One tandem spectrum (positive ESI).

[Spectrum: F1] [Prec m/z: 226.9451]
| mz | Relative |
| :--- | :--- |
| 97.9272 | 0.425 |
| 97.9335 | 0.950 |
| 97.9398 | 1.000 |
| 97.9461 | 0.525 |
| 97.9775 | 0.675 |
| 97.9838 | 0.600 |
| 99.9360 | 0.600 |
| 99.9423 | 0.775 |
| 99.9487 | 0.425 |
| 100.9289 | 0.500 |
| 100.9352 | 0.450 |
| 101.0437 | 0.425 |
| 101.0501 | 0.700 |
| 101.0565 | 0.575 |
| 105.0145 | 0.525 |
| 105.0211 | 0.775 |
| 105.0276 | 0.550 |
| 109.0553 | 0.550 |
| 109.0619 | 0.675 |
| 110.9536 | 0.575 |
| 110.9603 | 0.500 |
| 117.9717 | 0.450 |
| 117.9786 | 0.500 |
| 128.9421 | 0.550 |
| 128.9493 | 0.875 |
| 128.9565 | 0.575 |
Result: Likely inorganic or metal-containing ion. Eluted at 0.3 min.

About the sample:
Source given for the study: Fungi
MS platform: micrOTOF
Preparation in this study: Crude extracts of fungal pure cultures analysed by UPLC-HR-ESI-MS/MS on a micrOTOF instrument.
Setting: root endosphere of plants, Europe
Material: crude extract of pure culture
Method: UPLC-HR-ESI-MS/MS micrOTOF
Study: Metabolomics-based chemotaxonomy of root endophytic fungi - UPLC-HR-ESI-MS/MS dataset
